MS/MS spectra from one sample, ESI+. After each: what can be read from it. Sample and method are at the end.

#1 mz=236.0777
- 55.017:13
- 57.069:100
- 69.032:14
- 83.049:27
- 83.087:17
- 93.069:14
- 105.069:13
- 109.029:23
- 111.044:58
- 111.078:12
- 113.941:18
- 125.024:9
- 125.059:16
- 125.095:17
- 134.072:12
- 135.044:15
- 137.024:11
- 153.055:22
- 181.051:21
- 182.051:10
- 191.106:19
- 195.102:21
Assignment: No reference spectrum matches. Formula: undetermined. By mass alone: 57.069 C4H9+, 55.017 C3H3O+. tR 160 s.

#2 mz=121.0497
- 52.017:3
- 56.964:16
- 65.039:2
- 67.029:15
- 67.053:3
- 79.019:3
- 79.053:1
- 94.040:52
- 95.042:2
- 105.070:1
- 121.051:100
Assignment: Fragment formulas: 94.040 C4H4N3+, 67.029 C3H3N2+. Likely Purine, c1ncc2nc[nH]c2n1 (C5H4N4, [M+H]+). tR 163 s.
Ranked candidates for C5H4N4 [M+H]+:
0.70 Purine, c1ncc2nc[nH]c2n1
0.03 2,4,7,8-tetrazabicyclo[4.2.1]nona-1(8),2,4,6(9)-tetraene, C1=NC=Nc2cc1[nH]n2
0.27 not listed

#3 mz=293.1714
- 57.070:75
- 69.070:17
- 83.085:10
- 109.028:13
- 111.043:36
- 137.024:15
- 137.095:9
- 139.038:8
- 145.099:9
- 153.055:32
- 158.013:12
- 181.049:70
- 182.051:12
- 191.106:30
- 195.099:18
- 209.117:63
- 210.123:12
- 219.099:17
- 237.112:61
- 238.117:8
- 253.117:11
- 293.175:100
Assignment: Ion formula probably C17H25O4+. This scan alone may not settle the call. tR 171 s.

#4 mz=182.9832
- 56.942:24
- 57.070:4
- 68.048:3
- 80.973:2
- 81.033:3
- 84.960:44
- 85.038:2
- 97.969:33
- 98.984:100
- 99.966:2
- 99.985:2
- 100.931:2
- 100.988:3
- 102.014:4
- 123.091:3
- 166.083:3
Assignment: Reads as inorganic or metal-containing ion. tR 176 s.

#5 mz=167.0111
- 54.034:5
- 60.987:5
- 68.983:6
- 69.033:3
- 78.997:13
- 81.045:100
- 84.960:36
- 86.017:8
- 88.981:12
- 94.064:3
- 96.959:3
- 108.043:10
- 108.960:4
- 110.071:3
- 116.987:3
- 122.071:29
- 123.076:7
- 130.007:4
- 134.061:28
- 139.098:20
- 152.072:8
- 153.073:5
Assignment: Reads as inorganic or metal-containing ion. This scan alone may not settle the call. tR 178 s.

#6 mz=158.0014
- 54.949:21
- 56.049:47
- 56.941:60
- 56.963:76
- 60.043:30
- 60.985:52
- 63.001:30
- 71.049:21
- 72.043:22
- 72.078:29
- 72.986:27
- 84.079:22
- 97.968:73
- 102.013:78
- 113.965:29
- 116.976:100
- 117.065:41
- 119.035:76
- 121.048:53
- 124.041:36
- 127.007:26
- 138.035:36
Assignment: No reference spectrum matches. Formula: undetermined. tR 180 s.

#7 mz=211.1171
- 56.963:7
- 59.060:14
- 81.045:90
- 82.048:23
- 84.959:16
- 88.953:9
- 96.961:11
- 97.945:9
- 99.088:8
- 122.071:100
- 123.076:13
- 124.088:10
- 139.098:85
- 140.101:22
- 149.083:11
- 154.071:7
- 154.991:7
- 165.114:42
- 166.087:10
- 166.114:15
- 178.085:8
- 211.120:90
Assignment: Peaks explained: 165.114 C8H13N4+, 139.098 C6H11N4+, 122.071 C6H8N3+, 81.045 C4H5N2+. Ion C9H15N4O2+, likely [M+H]+ of C9H14N4O2; structure open. tR 191 s.
Ranked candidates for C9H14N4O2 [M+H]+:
0.11 Cc1nc(N)nc(NC(=O)C(C)O)c1C (in silico)
0.05 Cc1ncc(CN(C)CC(=O)O)c(N)n1 (in silico)
0.04 Cc1cnc(CN)nc1NC(=O)C(C)O (in silico)
0.80 not listed

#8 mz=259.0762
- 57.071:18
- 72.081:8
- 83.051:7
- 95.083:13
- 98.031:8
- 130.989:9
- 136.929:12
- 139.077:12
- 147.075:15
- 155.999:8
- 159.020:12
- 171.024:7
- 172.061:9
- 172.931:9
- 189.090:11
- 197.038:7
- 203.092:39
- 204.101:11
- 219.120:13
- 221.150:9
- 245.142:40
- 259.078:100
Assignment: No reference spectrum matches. Formula: undetermined. By mass alone: 172.061 C7H10NO4+, 72.081 C4H10N+. tR 193 s.

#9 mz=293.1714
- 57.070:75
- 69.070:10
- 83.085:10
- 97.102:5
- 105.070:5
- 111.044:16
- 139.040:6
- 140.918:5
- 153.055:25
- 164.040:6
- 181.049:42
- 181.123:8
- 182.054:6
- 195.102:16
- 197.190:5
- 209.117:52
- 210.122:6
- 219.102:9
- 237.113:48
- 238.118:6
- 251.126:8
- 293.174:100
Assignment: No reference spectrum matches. Candidate ion formulas, none certain: C17H25O4+ (score 0.52, explains 74%). The first would be C17H24O4 as [M+H]+. If C17H25O4+: fragments: 237.113 C13H17O4+, 209.117 C12H17O3+, 57.070 C4H9+. Precursor loses C3H6 to 251.126. tR 196 s.

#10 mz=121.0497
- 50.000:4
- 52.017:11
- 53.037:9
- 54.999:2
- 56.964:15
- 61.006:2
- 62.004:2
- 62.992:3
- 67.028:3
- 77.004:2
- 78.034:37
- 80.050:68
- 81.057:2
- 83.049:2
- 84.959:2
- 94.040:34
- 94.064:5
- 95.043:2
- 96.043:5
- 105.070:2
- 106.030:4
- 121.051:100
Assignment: Fragment formulas: 94.040 C4H4N3+, 52.017 C3H2N+. The ion is C5H5N4+. tR 203 s.

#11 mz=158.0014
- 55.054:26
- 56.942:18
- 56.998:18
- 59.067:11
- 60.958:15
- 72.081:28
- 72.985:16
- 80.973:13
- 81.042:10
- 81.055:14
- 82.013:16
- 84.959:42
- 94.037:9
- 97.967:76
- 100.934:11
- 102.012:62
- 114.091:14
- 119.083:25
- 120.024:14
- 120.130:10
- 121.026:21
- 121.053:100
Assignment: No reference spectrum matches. Formula: undetermined. By mass alone: 56.998 C2HO2+. tR 204 s.

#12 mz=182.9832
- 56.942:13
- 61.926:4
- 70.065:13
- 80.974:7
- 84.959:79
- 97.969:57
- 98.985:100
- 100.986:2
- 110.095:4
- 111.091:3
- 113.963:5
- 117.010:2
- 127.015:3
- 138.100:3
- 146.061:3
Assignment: Reads as inorganic or metal-containing ion. tR 206 s.

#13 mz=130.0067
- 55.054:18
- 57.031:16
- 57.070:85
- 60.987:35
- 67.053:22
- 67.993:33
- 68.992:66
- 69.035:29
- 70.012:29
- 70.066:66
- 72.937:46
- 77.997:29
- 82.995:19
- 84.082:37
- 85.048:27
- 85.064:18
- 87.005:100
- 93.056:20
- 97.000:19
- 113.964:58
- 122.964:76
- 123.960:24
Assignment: Likely iron adduct ion: FeC4H10O+. This scan alone may not settle the call. tR 206 s.

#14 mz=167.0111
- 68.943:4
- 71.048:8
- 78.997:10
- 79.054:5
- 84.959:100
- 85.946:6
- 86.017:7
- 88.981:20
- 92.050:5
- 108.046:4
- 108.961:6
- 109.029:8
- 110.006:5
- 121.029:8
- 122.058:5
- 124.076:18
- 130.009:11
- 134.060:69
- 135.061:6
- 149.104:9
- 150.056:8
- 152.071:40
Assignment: Reads as inorganic or metal-containing ion. This scan alone may not settle the call. tR 211 s.

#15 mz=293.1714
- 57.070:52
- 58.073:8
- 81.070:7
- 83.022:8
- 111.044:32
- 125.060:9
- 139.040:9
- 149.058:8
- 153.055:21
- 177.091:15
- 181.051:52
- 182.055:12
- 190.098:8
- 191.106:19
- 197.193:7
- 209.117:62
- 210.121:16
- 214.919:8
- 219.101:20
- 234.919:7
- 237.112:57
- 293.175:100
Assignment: The ion is C17H25O4+. This scan alone may not settle the call. tR 221 s.

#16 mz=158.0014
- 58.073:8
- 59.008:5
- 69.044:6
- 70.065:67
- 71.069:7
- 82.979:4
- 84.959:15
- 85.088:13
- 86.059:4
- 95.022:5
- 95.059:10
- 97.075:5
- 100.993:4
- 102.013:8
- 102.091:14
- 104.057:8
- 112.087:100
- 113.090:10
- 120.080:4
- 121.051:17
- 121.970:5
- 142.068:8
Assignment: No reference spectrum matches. Formula: undetermined. tR 227 s.

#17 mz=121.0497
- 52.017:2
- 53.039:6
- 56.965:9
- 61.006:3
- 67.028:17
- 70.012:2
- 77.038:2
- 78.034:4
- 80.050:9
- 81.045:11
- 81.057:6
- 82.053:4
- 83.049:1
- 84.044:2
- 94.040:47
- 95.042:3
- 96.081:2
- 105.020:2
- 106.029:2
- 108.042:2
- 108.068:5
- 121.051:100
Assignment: Fragments: 94.040 C4H4N3+, 81.045 C4H5N2+, 67.028 C3H3N2+. [M+H]+ of C5H4N4; best candidate, uncertain: Purine, c1ncc2nc[nH]c2n1. tR 229 s.
Ranked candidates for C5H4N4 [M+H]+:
0.67 Purine, c1ncc2nc[nH]c2n1
0.03 2,4,7,8-tetrazabicyclo[4.2.1]nona-1(8),2,4,6(9)-tetraene, C1=NC=Nc2cc1[nH]n2
0.30 not listed

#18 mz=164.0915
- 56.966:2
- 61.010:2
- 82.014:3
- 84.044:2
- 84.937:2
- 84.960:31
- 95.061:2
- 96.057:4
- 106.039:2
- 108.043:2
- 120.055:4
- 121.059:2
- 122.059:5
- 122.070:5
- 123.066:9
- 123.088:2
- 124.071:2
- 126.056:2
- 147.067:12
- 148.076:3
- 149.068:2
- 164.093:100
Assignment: Assigned ions: 147.067 C7H7N4+, 123.066 C5H7N4+, 120.055 C6H6N3+, 96.057 C4H6N3+. The ion is C7H10N5+. tR 234 s.

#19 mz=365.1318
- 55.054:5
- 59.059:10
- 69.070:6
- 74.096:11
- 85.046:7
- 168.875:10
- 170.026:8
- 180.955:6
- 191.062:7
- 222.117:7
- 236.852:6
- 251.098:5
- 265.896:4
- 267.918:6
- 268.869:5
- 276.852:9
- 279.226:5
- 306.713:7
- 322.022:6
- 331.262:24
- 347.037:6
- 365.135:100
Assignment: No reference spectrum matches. Formula: undetermined. By mass alone: 74.096 C4H12N+, 69.070 C5H9+, 55.054 C4H7+. tR 234 s.

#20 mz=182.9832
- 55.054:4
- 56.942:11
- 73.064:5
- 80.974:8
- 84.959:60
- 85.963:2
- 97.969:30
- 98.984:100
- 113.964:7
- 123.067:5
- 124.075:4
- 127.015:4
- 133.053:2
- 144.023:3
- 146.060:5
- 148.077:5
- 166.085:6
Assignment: Reads as inorganic or metal-containing ion. tR 234 s.

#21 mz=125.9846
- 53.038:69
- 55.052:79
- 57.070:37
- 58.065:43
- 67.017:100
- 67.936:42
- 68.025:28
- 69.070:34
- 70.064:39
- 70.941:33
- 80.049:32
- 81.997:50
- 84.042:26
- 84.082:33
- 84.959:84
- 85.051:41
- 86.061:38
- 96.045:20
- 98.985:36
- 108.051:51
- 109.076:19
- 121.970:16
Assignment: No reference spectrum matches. Formula: undetermined. tR 247 s.

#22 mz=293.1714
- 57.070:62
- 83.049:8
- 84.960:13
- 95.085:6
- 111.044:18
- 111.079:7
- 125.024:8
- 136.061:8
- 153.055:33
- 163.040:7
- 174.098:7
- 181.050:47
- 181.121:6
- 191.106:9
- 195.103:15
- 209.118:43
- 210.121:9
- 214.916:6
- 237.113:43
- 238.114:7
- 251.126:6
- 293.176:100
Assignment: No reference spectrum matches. Candidate ion formulas, none certain: C17H25O4+ (score 0.33, explains 51%). By mass alone: 111.044 C6H7O2+, 83.049 C5H7O+, 57.070 C4H9+. tR 251 s.

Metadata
Organism or sample type: Streptomyces sp.
Study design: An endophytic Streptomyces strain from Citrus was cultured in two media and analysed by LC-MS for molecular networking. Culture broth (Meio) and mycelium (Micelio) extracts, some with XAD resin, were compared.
Preparation in this study: Extracts of broth and mycelium from cultures in medium A and GYM, some with XAD resin; Agilent 6550 Q-TOF LC-MS; data converted to mzXML.
Strain: CBMAI 2043
Medium: GYM
Material: culture broth
Data set: Endophytic Streptomyces sp. CBMAI 2043
Tags: Streptomyces, endophytic, Citrus
Accession: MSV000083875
